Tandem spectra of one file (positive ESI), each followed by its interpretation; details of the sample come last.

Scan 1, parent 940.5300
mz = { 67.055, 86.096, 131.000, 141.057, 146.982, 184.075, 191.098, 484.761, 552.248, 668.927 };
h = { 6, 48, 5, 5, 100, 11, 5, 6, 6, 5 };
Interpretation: By mass alone: 86.096 C5H12N+, 67.055 C5H7+. RT = 6.1 min

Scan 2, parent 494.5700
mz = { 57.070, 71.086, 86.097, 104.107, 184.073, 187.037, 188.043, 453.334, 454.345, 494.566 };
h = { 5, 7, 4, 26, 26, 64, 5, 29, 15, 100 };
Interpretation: By mass alone: 104.107 C5H14NO+, 86.097 C5H12N+, 71.086 C5H11+, 57.070 C4H9+. Commonly read as 104.107 (choline), though other structures fit. RT = 6.1 min

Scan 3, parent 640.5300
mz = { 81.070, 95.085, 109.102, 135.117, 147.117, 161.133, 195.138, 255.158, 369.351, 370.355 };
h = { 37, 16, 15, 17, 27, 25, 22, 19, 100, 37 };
assignment = ["C6H9+", "C7H11+", "C8H13+", "C10H15+", "C11H15+", "C12H17+", "C12H19O2+", "C14H23O4+", "C27H45+", ""]
Interpretation: Tentatively the lipid CE 14:3;O2 (C41H66O4, [M+NH4]+). RT = 6.2 min

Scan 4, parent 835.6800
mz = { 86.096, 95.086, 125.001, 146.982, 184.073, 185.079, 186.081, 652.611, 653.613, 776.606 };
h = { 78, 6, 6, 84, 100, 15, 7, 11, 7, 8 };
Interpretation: By mass alone: 95.086 C7H11+, 86.096 C5H12N+. RT = 6.2 min

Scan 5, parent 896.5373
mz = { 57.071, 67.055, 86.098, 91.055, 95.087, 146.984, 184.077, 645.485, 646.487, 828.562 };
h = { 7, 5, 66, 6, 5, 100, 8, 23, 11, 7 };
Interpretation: By mass alone: 95.087 C7H11+, 91.055 C7H7+, 86.098 C5H12N+, 57.071 C4H9+. Commonly read as 86.098 (leucine or isoleucine immonium), though other structures fit. RT = 6.2 min

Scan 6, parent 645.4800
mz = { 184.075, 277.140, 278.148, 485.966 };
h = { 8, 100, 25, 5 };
assignment = ["", "C14H22NaO4+", "", ""]
Interpretation: Tentatively the lipid CE 14:3;O2 (C41H66O4, [M+Na]+). This ion alone may not settle the call. RT = 6.2 min

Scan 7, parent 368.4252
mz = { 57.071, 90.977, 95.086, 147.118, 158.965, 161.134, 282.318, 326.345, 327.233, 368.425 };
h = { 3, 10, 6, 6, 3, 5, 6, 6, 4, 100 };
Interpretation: Best ion formula, uncertain: C25H54N+. RT = 6.3 min

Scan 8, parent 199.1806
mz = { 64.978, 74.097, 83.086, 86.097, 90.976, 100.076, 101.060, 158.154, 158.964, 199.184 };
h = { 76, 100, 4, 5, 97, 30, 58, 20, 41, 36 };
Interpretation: The ion is C11H23N2O+. A better scan would help confirm this. Much of the strong signal is not assigned to this ion. RT = 6.3 min

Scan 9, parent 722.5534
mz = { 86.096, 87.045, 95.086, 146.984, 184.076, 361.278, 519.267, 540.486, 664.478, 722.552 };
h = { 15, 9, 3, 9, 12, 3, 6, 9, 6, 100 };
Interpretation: By mass alone: 95.086 C7H11+, 87.045 C4H7O2+, 86.096 C5H12N+. RT = 6.3 min

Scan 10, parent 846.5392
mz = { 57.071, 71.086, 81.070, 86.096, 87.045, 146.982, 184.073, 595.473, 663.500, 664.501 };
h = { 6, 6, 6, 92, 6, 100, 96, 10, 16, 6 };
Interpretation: By mass alone: 87.045 C4H7O2+, 86.096 C5H12N+, 81.070 C6H9+, 71.086 C5H11+, 57.071 C4H9+. RT = 6.3 min

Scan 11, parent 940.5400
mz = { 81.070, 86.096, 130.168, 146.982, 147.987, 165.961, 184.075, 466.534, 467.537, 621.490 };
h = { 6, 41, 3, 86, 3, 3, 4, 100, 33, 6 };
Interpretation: By mass alone: 86.096 C5H12N+, 81.070 C6H9+. RT = 6.3 min

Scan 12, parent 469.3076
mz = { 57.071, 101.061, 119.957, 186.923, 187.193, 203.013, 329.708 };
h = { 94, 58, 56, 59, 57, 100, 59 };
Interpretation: Best ion formula, uncertain: C26H46O5P+. RT = 6.3 min

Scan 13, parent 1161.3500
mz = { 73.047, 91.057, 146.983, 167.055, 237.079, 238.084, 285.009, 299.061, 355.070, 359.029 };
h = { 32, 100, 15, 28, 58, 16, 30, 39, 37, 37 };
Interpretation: Reads as siloxane background ion. RT = 6.4 min

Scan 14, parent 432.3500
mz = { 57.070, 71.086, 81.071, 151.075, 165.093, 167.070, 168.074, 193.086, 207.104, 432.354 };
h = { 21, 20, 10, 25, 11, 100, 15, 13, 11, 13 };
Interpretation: By mass alone: 81.071 C6H9+, 71.086 C5H11+, 57.070 C4H9+. Tentative formulas, best first: C24H50NO3S+ (90% of fragment height); C27H46NO3+ (83% of fragment height). RT = 6.4 min

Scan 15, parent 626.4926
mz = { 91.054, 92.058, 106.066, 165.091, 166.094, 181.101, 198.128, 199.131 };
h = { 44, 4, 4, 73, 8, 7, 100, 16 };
assignment = ["C7H7+", "", "C7H8N+", "C10H13O2+", "", "C14H13+", "C14H16N+", ""]
Interpretation: Best ion formula, uncertain: C43H64NO2+. RT = 6.4 min.
Candidates for C43H63NO2 [M+H]+, with the chance of each: Cc1c(C)c2c(c(CN(Cc3ccccc3)Cc3ccccc3)c1O)CCC(C)(CCCC(C)CCCC(C)CCCC(C)C)O2 (in silico): 0.20; not listed: 0.80

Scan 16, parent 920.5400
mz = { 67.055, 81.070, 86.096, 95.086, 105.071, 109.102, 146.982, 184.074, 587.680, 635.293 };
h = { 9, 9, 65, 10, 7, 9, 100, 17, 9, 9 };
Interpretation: By mass alone: 109.102 C8H13+, 95.086 C7H11+, 86.096 C5H12N+, 81.070 C6H9+, 67.055 C5H7+. RT = 6.4 min

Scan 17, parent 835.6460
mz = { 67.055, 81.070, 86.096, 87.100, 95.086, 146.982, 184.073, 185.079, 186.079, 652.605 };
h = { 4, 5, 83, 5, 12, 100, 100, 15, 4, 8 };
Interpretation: By mass alone: 95.086 C7H11+, 86.096 C5H12N+. RT = 6.4 min

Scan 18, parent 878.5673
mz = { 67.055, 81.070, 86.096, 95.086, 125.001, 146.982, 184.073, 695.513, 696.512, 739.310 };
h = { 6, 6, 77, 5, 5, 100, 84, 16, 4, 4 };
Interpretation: By mass alone: 86.096 C5H12N+, 81.070 C6H9+, 67.055 C5H7+. RT = 6.4 min

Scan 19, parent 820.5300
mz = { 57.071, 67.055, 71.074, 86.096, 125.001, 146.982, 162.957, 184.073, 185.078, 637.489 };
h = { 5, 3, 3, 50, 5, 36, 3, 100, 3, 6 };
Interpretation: By mass alone: 86.096 C5H12N+, 57.071 C4H9+. RT = 6.5 min

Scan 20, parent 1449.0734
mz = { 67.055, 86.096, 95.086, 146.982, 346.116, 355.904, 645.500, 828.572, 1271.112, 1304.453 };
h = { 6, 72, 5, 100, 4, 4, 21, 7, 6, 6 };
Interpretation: By mass alone: 95.086 C7H11+, 86.096 C5H12N+, 67.055 C5H7+. Commonly read as 86.096 (leucine or isoleucine immonium), though other structures fit. RT = 6.5 min

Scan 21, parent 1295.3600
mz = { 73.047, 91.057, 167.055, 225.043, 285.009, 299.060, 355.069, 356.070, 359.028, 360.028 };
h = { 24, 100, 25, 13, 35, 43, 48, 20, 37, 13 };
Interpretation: Reads as siloxane background ion. RT = 6.5 min

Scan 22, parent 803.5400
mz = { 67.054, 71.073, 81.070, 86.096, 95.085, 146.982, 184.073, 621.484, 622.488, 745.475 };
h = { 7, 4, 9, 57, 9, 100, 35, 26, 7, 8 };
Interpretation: Likely the lipid PC 36:5 (C44H78NO8P, [M+Na]+). What was isolated is the M+1 isotope of that ion. RT = 6.6 min

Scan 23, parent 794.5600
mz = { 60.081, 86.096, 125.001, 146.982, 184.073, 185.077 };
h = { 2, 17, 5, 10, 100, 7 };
assignment = ["", "C5H12N+", "", "C2H5NaO4P+", "", ""]
Interpretation: Best ion formula, uncertain: C43H82NNaO8P+. This ion alone may not settle the call. RT = 6.6 min

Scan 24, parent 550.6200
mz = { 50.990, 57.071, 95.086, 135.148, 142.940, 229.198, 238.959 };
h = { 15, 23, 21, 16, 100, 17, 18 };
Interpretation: By mass alone: 95.086 C7H11+, 57.071 C4H9+. RT = 6.6 min

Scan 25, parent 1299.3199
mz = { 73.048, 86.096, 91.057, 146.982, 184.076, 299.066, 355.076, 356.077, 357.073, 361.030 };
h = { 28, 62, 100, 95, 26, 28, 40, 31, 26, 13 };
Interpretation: By mass alone: 86.096 C5H12N+. RT = 6.6 min

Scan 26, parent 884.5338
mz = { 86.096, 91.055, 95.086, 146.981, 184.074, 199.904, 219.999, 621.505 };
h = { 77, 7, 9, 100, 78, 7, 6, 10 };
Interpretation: By mass alone: 95.086 C7H11+, 91.055 C7H7+, 86.096 C5H12N+. RT = 6.7 min

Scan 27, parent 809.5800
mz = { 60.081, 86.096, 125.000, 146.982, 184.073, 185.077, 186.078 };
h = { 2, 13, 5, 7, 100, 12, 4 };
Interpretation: Best ion formula, uncertain: C44H84NNaO8P+. What was isolated is the M+1 isotope of that ion. RT = 6.7 min

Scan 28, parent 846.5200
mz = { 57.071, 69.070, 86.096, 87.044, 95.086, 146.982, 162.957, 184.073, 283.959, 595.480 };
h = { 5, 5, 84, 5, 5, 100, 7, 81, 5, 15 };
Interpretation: By mass alone: 95.086 C7H11+, 87.044 C4H7O2+, 86.096 C5H12N+, 57.071 C4H9+. RT = 6.7 min

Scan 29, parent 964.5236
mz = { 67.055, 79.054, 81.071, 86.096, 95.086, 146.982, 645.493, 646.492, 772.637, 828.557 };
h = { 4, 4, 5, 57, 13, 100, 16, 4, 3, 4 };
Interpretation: By mass alone: 95.086 C7H11+, 86.096 C5H12N+, 81.071 C6H9+. RT = 6.8 min

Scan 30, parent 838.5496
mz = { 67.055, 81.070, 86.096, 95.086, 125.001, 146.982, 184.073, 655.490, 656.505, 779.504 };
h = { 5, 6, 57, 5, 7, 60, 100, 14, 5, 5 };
assignment = ["C5H7+", "C6H9+", "C5H12N+", "C7H11+", "", "C2H5NaO4P+", "", "", "", ""]
Interpretation: Best ion formula, uncertain: C44H82NNaO10P+. This ion alone may not settle the call. RT = 6.8 min

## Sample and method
Organism or sample type: Homo sapiens
Acquired on: Q Exactive
Preparation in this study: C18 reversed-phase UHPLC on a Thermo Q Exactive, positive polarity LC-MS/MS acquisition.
Material: blood plasma
Method: C18 RP-UHPLC, positive mode, Q Exactive
Data set: ONR HumanStudy
Keywords: Sleep
